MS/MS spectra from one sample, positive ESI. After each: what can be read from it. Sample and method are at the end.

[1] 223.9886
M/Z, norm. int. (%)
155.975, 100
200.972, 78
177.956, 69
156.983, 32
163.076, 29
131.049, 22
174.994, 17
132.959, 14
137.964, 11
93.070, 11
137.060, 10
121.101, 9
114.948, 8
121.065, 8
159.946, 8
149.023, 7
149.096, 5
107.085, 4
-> Likely inorganic or metal-containing ion. Confidence 0.80. Observed at 8.5 min.

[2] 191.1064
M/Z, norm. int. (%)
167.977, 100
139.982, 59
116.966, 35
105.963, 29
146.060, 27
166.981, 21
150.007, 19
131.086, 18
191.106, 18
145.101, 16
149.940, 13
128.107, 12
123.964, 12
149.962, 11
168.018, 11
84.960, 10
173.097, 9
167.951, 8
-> Ion formula probably C12H15O2+. Much of the strong signal is not assigned to this ion. Observed at 8.3 min.

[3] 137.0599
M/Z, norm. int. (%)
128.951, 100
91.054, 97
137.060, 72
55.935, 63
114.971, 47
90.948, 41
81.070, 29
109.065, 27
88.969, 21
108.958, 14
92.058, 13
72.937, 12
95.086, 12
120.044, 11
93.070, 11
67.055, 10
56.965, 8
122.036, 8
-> Likely formula C8H8O2 ([M+H]+, ion C8H9O2+). Much of the strong signal is not assigned to this ion. Observed at 8.4 min.

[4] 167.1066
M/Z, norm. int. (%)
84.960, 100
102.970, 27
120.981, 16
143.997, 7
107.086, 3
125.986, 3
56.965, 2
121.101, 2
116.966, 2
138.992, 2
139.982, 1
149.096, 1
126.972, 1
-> Ion formula probably C10H15O2+. Much of the strong signal is not assigned to this ion. Observed at 8.4 min.

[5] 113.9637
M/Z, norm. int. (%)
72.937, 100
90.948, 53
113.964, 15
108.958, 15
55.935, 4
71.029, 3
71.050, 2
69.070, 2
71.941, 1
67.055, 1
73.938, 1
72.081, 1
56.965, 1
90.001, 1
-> Likely iron adduct ion: FeC2H4NO+. Confidence 0.97. Observed at 8.4 min.

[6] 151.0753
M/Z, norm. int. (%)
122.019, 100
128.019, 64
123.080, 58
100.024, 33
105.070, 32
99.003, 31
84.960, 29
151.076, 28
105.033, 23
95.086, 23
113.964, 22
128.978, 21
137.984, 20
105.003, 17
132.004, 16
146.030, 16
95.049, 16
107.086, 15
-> Ion formula C9H11O2+; adduct and structure open. May be an in-source fragment. Much of the strong signal is not assigned to this ion. Observed at 8.4 min.

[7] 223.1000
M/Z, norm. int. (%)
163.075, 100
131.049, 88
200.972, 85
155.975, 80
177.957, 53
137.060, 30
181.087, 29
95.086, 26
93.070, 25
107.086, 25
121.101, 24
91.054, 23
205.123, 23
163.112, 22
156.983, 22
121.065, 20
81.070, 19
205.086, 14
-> Fragments with one fitting formula: 121.101 C9H13+, 107.086 C8H11+, 95.086 C7H11+, 93.070 C7H9+, 91.054 C7H7+, 81.070 C6H9+. Observed at 8.6 min.

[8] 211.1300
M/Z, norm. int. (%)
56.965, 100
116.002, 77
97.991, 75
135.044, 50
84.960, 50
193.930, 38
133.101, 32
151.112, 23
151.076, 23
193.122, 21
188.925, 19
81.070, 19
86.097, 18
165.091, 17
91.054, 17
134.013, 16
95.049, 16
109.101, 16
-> Fragments with one fitting formula: 86.097 C5H12N+. Observed at 8.5 min.

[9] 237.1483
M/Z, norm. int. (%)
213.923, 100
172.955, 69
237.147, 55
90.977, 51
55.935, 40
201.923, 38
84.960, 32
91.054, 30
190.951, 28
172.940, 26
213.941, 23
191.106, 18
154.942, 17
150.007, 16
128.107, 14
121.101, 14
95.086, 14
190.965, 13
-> Ion formula probably C14H21O3+. Much of the strong signal is not assigned to this ion. Observed at 8.5 min.

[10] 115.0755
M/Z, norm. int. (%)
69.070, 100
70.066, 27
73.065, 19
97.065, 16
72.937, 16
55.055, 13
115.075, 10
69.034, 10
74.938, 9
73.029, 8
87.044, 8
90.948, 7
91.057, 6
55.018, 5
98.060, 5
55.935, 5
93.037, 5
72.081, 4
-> Precursor loses H2O to 97.065, C2H2O to 73.065, CH2O2 to 69.070, C2H4O2 to 55.055. Fragments with one fitting formula: 87.044 C4H7O2+, 73.065 C4H9O+, 73.029 C3H5O2+, 70.066 C4H8N+, 69.070 C5H9+, 69.034 C4H5O+, 55.055 C4H7+. Observed at 8.6 min.

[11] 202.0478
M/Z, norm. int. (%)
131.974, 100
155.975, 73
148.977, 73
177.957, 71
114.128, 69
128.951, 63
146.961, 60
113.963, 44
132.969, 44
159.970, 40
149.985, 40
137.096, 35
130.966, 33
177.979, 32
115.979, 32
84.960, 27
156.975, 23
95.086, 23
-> Unassigned. Observed at 8.4 min.

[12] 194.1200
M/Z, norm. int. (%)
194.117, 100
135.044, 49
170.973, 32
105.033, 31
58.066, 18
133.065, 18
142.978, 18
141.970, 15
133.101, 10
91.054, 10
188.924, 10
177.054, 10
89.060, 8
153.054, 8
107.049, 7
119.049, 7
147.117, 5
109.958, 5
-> Fragments with one fitting formula: 89.060 C4H9O2+, 58.066 C3H8N+. Observed at 8.3 min.

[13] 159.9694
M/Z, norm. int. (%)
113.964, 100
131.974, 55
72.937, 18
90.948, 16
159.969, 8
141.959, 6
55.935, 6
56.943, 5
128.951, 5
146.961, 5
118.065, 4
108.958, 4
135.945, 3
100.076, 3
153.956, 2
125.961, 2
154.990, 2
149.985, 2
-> Likely inorganic or metal-containing ion. Confidence 0.80. Observed at 8.4 min.

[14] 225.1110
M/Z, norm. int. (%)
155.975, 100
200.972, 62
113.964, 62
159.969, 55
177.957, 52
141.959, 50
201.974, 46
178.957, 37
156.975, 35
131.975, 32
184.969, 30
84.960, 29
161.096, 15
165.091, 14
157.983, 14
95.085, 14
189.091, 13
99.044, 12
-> Ion formula C12H17O4+; adduct and structure open. A better scan would help confirm this. Much of the strong signal is not assigned to this ion. Observed at 8.5 min.

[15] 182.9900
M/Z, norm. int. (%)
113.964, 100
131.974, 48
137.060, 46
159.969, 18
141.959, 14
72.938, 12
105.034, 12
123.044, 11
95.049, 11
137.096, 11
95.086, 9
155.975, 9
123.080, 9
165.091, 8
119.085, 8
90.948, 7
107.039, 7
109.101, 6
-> Likely inorganic or metal-containing ion. A better scan would help confirm this. Confidence 0.78. Observed at 8.6 min.

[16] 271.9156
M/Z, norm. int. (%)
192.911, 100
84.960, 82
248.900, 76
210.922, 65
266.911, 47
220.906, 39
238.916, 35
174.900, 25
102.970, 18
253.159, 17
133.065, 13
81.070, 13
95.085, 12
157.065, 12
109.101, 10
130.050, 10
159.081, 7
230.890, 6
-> Likely inorganic or metal-containing ion. Confidence 0.80. Observed at 8.5 min.

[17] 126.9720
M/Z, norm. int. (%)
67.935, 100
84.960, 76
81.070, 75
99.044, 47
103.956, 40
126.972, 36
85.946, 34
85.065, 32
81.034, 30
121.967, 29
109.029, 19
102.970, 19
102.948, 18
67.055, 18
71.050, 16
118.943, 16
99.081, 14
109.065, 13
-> Likely chromium adduct ion: CrC2H5NO2+. Confidence 0.77. Observed at 8.5 min.

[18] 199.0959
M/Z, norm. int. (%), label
140.047, 100, C7H8O3+•
74.097, 64, 
95.049, 36, C6H7O+
135.081, 36, C9H11O+ (CH2O2 + H2O lost)
155.070, 30, C8H11O3+ (C2H4O lost)
153.091, 29, C9H13O2+ (CH2O2 lost)
181.086, 29, C10H13O3+ (H2O lost)
100.076, 25, 
93.070, 25, C7H9+
107.086, 18, C8H11+ (C2H4O4 lost)
163.075, 16, C10H11O2+ (2 H2O lost)
69.070, 15, C5H9+
83.086, 15, C6H11+
123.044, 15, C7H7O2+ (C3H8O2 lost)
126.972, 14, 
121.101, 12, C9H13+ (CH2O4 lost)
55.055, 12, C4H7+
95.086, 12, C7H11+
-> Likely formula C10H14O4 ([M+H]+, ion C10H15O4+). Confidence 0.80. Observed at 8.5 min.

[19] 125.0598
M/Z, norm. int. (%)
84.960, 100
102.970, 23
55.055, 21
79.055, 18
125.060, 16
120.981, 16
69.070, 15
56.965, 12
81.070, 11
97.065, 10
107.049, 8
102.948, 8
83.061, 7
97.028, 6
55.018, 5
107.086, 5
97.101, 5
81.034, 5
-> Likely formula C7H8O2 ([M+H]+, ion C7H9O2+). Much of the strong signal is not assigned to this ion. Observed at 8.6 min.

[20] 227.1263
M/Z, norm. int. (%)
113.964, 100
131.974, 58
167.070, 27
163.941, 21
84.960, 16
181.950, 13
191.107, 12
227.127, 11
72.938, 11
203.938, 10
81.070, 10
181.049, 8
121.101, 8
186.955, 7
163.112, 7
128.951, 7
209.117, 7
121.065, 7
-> Ion formula probably C12H19O4+. A better scan would help confirm this. Much of the strong signal is not assigned to this ion. Observed at 8.4 min.

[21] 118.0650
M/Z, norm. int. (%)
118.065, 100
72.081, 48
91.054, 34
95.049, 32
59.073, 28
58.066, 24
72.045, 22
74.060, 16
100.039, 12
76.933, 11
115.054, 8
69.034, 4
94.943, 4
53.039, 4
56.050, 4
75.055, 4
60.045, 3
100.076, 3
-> Ion formula C8H8N+; adduct and structure open. Observed at 8.5 min.

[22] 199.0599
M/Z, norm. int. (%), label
140.047, 100, C7H8O3+•
74.097, 67, 
126.972, 34, 
95.049, 31, C6H7O+
144.983, 29, 
155.070, 28, C8H11O3+ (CO2 lost)
135.081, 27, 
153.091, 23, 
181.086, 23, 
100.076, 21, 
69.070, 18, C5H9+
83.086, 17, C6H11+
140.952, 15, 
93.070, 15, C7H9+
107.086, 15, 
123.044, 14, C7H7O2+ (C2H4O3 lost)
81.070, 14, C6H9+
163.076, 14, 
-> Tentatively Syringic acid, COc1cc(C(=O)O)cc(OC)c1O or a related isomer (C9H10O5, [M+H]+). Confidence 0.51. Observed at 8.7 min.
Chance of each structure for C9H10O5 [M+H]+: 21% Syringic acid, COc1cc(C(=O)O)cc(OC)c1O | 11% 3-Hydroxy-4,5-dimethoxybenzoic acid, COc1cc(C(=O)O)cc(O)c1OC | 68% none of these

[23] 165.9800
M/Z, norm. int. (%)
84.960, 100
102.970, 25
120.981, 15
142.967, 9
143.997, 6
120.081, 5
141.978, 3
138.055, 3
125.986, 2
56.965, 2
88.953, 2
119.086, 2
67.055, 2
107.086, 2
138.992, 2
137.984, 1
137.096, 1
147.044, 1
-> Likely inorganic or metal-containing ion. Confidence 0.80. Observed at 8.4 min.

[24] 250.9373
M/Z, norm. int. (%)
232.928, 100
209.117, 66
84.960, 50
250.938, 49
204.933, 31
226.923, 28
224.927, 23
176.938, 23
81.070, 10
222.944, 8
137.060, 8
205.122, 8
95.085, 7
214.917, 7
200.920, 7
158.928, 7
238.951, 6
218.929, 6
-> Likely inorganic or metal-containing ion. Confidence 0.80. Observed at 8.5 min.

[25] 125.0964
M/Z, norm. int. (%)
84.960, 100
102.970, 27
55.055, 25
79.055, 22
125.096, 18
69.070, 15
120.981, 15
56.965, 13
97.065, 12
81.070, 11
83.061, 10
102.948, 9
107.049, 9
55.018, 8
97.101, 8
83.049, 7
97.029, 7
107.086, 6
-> Likely formula C8H12O ([M+H]+, ion C8H13O+). Much of the strong signal is not assigned to this ion. Observed at 8.6 min.

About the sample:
Organism or sample type: Homo sapiens
Mass spectrometer: Q Exactive
Study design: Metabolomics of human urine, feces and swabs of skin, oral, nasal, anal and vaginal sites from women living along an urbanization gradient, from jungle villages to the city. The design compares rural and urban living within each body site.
Material: urine
Clinical group: healthy
Extract: methanol
Method: C18 positive ESI, Q Exactive
Title: Amerindians UrbanizationGradient
MassIVE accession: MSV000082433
